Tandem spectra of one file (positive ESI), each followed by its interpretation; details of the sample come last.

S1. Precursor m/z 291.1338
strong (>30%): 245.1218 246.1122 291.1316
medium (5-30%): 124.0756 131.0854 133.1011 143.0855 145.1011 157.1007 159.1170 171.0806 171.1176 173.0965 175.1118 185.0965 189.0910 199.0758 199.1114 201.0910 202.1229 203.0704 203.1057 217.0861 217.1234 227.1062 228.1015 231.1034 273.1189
Neutral losses: CH3NO to 246.1122. Low-mass fragments fit 159.1170 C12H15+, 145.1011 C11H13+, 143.0855 C11H11+, 133.1011 C10H13+, 131.0854 C10H11+, 124.0756 C7H10NO+. It comes off at 3.5 min.

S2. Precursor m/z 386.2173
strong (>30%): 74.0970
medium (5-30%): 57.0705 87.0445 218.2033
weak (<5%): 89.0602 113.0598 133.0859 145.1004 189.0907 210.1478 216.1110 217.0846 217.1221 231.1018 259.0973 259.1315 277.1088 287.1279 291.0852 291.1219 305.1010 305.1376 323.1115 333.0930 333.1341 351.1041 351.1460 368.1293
Best ion formula, uncertain: C19H32NO7+. A better scan would help confirm this. It comes off at 3.5 min.
Peak assignments: m/z 57.0705 C4H9+ | m/z 87.0445 C4H7O2+ | m/z 89.0602 C4H9O2+ | m/z 218.2033 C16H26+•

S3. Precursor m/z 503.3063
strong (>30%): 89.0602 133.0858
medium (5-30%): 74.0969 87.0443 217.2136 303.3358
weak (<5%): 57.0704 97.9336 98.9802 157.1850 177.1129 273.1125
Likely undecaethylene glycol, OCCOCCOCCOCCOCCOCCOCCOCCOCCOCCOCCO (C22H46O12, [M+H]+). Class: Organooxygen compounds. It comes off at 3.6 min.
Peak assignments: m/z 87.0443 C4H7O2+ | m/z 89.0602 C4H9O2+ | m/z 133.0858 C6H13O3+
Structure candidates for C22H46O12 [M+H]+, most likely first: 83% undecaethylene glycol, OCCOCCOCCOCCOCCOCCOCCOCCOCCOCCOCCO | 17% none of these

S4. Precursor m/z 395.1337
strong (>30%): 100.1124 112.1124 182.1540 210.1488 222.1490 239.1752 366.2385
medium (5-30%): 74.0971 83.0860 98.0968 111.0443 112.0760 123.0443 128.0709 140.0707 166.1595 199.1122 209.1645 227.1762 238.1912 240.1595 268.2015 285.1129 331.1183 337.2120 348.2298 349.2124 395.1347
Ion formula C19H23O9+; adduct and structure open. A better scan would help confirm this. Much of the strong signal is not assigned to this ion. It comes off at 3.6 min.

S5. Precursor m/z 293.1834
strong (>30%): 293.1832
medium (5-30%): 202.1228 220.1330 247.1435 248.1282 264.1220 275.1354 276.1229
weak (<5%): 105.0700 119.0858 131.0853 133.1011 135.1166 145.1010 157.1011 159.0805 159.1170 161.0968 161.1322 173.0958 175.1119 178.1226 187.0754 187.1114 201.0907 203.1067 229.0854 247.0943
No annotation. It comes off at 3.6 min.

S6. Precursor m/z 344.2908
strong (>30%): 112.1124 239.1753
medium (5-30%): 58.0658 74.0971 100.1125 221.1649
Best ion formula, uncertain: C18H38N3O3+. This ion alone may not settle the call. It comes off at 3.6 min.
Peak assignments: m/z 58.0658 C3H8N+ | m/z 74.0971 C4H12N+ | m/z 100.1125 C6H14N+ | m/z 112.1124 C7H14N+

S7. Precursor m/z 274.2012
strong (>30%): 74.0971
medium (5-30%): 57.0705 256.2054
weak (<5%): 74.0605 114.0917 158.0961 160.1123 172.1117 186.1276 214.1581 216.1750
Ion formula C14H28NO4+; adduct and structure open. A better scan would help confirm this. It comes off at 3.6 min.
Peak assignments: m/z 57.0705 C4H9+ | m/z 74.0605 C3H8NO+ | m/z 74.0971 C4H12N+ | m/z 160.1123 C11H14N+

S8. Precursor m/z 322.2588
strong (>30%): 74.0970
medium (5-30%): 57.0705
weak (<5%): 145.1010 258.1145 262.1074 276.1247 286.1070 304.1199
Best ion formula, uncertain: C16H36NO5+. It comes off at 3.6 min.
Peak assignments: m/z 57.0705 C4H9+

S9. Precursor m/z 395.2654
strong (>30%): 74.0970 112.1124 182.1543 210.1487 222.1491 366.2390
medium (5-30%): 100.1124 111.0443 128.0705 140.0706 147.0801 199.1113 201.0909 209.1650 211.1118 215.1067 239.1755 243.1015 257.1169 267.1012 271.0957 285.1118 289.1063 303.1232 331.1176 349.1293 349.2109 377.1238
Best ion formula, uncertain: C20H35N4O4+. It comes off at 3.6 min.
Peak assignments: m/z 74.0970 C4H12N+ | m/z 100.1124 C6H14N+ | m/z 111.0443 C6H7O2+ | m/z 112.1124 C7H14N+ | m/z 128.0705 C6H10NO2+ | m/z 140.0706 C7H10NO2+ | m/z 147.0801 C10H11O+ | m/z 182.1543 C11H20NO+ | m/z 201.0909 C13H13O2+ | m/z 209.1650 C12H21N2O+ | m/z 210.1487 C12H20NO2+ | m/z 211.1118 C15H15O+ | m/z 215.1067 C14H15O2+ | m/z 222.1491 C13H20NO2+ | m/z 239.1755 C13H23N2O2+ | m/z 366.2390 C19H32N3O4+ (CH3N lost)

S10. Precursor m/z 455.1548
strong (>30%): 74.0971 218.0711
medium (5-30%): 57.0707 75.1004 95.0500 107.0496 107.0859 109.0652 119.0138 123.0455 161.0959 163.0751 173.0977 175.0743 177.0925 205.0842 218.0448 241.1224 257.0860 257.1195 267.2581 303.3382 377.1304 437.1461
Low-mass fragments fit 109.0652 C7H9O+, 107.0859 C8H11+, 107.0496 C7H7O+, 74.0971 C4H12N+. It comes off at 3.6 min.

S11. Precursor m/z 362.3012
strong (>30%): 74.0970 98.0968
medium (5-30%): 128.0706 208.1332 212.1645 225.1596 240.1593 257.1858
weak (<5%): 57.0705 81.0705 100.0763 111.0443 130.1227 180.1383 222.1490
Tentative formulas, best first: C18H40N3O4+ 0.37. Low-mass fragments fit 128.0706 C6H10NO2+, 98.0968 C6H12N+, 74.0970 C4H12N+. It comes off at 3.6 min.

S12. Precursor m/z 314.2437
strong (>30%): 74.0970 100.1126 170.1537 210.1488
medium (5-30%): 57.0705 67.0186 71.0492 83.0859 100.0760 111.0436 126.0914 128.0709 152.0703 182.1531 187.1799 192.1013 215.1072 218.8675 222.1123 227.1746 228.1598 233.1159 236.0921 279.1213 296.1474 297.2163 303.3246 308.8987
C16H32N3O3+; most likely C16H31N3O3 as [M+H]+. No structure assigned. It comes off at 3.7 min.
Peak assignments: m/z 57.0705 C4H9+ | m/z 67.0186 C4H3O+ | m/z 71.0492 C4H7O+ | m/z 74.0970 C4H12N+ | m/z 83.0859 C6H11+ | m/z 100.0760 C5H10NO+ | m/z 100.1126 C6H14N+ | m/z 111.0436 C6H7O2+ | m/z 126.0914 C7H12NO+ | m/z 128.0709 C6H10NO2+ | m/z 152.0703 C8H10NO2+ | m/z 170.1537 C10H20NO+ | m/z 210.1488 C12H20NO2+ | m/z 228.1598 C12H22NO3+ (C4H10N2 lost)

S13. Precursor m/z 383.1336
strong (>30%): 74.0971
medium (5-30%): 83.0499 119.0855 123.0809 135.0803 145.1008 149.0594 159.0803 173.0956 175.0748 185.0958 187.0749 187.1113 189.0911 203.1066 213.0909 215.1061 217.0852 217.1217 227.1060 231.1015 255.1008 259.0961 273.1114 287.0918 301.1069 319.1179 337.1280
C18H23O9+; most likely C18H22O9 as [M+H]+. No structure assigned. It comes off at 3.7 min.
Peak assignments: m/z 83.0499 C5H7O+ | m/z 119.0855 C9H11+ | m/z 123.0809 C8H11O+ | m/z 135.0803 C9H11O+ | m/z 145.1008 C11H13+ | m/z 149.0594 C9H9O2+ | m/z 159.0803 C11H11O+ | m/z 173.0956 C12H13O+ | m/z 185.0958 C13H13O+ | m/z 187.0749 C12H11O2+ | m/z 187.1113 C13H15O+ | m/z 189.0911 C12H13O2+ | m/z 203.1066 C13H15O2+ | m/z 213.0909 C14H13O2+ | m/z 231.1015 C14H15O3+ | m/z 287.0918 C16H15O5+ (C2H8O4 lost) | m/z 301.1069 C17H17O5+ (CH6O4 lost) | m/z 319.1179 C17H19O6+ (CH2O2 + H2O lost)

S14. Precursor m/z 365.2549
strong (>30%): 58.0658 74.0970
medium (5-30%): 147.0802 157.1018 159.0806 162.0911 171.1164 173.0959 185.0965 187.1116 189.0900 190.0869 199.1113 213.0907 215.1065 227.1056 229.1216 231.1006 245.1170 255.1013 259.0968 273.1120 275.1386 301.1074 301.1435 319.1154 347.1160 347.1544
Low-mass fragments fit 157.1018 C12H13+, 74.0970 C4H12N+. It comes off at 3.7 min.

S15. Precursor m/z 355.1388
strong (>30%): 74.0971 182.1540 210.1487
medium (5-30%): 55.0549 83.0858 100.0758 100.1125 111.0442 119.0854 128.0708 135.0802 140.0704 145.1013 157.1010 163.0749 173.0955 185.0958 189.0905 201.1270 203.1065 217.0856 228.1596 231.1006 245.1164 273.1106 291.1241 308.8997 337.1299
Ion formula C17H23O8+; adduct and structure open. A better scan would help confirm this. Much of the strong signal is not assigned to this ion. It comes off at 3.7 min.

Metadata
Source given for the study: environmental samples
Mass spectrometer: Q Exactive
This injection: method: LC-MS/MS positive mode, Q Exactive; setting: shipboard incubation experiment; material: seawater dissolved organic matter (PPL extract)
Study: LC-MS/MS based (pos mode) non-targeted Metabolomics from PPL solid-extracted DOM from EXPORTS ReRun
Keywords: dom, EXPORTS, Marine Metabolomics
Accession: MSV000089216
